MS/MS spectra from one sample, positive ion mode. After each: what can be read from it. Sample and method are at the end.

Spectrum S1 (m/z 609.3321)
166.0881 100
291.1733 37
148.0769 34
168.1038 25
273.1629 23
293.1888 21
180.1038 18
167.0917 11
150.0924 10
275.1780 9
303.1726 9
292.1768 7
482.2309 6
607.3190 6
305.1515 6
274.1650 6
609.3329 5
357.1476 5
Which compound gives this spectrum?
C33H45N4O7+; most likely C33H44N4O7 as [M+H]+. No structure assigned. A better scan would help confirm this. RT 4.7 min.

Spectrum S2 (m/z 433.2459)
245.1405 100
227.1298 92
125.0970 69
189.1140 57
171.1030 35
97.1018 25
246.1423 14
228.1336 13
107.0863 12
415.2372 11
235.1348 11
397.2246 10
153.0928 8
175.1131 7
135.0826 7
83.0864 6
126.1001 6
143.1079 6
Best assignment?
Probably not a sample metabolite as such: magnesium adduct ion, MgC18H39N3O5S+. RT 4.8 min.

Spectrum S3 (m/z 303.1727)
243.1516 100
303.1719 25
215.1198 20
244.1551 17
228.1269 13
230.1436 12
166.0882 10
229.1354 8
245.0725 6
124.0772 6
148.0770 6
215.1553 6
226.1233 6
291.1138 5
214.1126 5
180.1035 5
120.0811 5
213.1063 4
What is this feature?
C17H23N2O3+; most likely C17H22N2O3 as [M+H]+. No structure assigned. A better scan would help confirm this. RT 4.8 min.
Chance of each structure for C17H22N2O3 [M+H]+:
0.15 CCC1=C(C)C(=O)NC1=Cc1[nH]c(C)c(CCC(=O)O)c1C
0.03 CCC1=C(CC)C(=Cc2[nH]cc(CCC(=O)O)c2C)NC1=O
0.82 not listed

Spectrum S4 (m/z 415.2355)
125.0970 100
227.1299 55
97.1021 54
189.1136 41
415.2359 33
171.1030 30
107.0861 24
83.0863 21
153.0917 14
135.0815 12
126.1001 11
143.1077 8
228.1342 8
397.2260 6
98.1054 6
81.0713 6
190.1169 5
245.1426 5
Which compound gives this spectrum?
Fragments: 227.1299 C12H19O4+, 125.0970 C8H13O+. Ion formula probably C21H35O8+. RT 4.8 min.

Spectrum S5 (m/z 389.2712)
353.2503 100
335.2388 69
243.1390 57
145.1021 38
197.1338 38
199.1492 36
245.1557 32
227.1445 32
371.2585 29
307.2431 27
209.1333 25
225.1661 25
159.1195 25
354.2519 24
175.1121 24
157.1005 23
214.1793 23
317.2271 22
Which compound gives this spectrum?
Main product ions: 353.2503 C24H33O2+, 335.2388 C24H31O+, 243.1390 C16H19O2+, 199.1492 C15H19+, 197.1338 C15H17+, 145.1021 C11H13+. C24H37O4+; most likely C24H36O4 as [M+H]+. No structure assigned. Class: Steroids and steroid derivatives. RT 4.8 min.

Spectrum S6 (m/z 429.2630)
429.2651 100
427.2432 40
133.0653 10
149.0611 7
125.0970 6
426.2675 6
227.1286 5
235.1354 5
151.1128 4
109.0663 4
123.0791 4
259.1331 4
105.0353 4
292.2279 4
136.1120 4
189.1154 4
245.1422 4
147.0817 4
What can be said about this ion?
Ion formula probably C24H38NaO5+. Another ion of the same compound would help confirm this. RT 4.9 min.

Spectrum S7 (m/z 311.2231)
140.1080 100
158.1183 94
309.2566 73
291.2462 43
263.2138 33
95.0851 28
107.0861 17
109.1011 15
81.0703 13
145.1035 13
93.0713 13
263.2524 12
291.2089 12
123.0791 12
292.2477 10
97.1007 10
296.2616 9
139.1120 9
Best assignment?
Ion formula probably C18H31O4+. A better scan would help confirm this. Some main peaks are unassigned, so the spectrum may be mixed. RT 4.9 min.

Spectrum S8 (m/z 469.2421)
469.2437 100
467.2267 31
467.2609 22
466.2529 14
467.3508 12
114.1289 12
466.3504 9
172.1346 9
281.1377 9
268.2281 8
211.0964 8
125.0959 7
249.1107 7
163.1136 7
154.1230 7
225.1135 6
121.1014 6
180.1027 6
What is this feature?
Ion formula probably C22H38NaO9+. Another ion of the same compound would help confirm this. RT 5.0 min.

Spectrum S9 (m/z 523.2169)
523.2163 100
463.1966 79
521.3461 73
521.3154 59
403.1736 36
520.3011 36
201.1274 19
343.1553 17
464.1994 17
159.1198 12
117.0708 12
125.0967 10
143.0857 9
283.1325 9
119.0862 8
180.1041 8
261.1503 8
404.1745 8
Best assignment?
C24H36NaO11+; most likely C24H36O11 as [M+Na]+. No structure assigned. RT 5.0 min.

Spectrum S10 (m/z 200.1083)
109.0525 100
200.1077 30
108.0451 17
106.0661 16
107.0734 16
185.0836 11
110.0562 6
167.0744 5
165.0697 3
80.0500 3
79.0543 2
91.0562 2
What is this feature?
Assigned ions: 108.0451 C6H6NO+, 106.0661 C7H8N+. Tentatively 3-(4-methylanilino)phenol, Cc1ccc(Nc2cccc(O)c2)cc1 or a related isomer (C13H13NO, [M+H]+). Class: Benzene and substituted derivatives. RT 5.0 min.

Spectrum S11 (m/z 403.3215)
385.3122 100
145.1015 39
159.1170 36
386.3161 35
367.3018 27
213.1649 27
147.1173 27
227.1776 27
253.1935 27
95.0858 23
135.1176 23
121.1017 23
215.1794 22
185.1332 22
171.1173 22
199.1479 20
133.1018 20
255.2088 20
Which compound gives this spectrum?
Assigned ions: 385.3122 C26H41O2+, 367.3018 C26H39O+, 213.1649 C16H21+, 159.1170 C12H15+, 147.1173 C11H15+, 145.1015 C11H13+. C26H43O3+; most likely C26H46O5 as [M+H-2H2O]+. No structure assigned. RT 5.1 min.

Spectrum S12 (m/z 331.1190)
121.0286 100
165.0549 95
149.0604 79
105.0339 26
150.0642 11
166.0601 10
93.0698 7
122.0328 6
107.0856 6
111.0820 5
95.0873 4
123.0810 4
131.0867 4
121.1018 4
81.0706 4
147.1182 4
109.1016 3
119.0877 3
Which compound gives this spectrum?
C18H19O6+; most likely C18H18O6 as [M+H]+. No structure assigned. A better scan would help confirm this. RT 5.1 min.
Chance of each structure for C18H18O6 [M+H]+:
0.12 O=C(OCCOCCOC(=O)c1ccc(O)cc1)c1ccccc1 (in silico)
0.03 O=C(OCCOCCOC(=O)c1ccccc1O)c1ccccc1 (in silico)
0.85 not listed

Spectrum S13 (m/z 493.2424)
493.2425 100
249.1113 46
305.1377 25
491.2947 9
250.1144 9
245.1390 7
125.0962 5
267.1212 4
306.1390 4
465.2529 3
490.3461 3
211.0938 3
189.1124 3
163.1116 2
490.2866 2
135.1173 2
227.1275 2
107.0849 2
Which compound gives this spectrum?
Ion formula probably C24H38NaO9+. Another ion of the same compound would help confirm this. RT 5.2 min.

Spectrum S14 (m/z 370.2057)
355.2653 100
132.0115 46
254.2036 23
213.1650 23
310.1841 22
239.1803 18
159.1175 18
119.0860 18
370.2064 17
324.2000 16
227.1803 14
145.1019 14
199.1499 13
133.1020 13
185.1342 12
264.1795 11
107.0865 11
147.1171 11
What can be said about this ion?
C19H32NO4S+; most likely C19H31NO4S as [M+H]+. No structure assigned. A better scan would help confirm this. RT 5.2 min.

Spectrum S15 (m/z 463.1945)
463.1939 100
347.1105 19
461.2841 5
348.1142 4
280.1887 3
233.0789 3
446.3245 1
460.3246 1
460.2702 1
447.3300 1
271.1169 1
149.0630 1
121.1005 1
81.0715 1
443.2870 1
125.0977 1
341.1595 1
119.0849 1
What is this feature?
C22H32NaO9+; most likely C22H32O9 as [M+Na]+. No structure assigned. A better scan would help confirm this. RT 5.3 min.

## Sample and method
Sample origin: Homo sapiens
MS platform: impact
Sample metadata: material: feces; clinical group: type 1 diabetes; method: C18 reverse phase, positive ESI, Bruker Maxis Impact; extract: methanol-water (1:1)
Project: SEED Grants - - Fecal
Tags: GNPS, SEED Grants, Metabolomics, Fecal
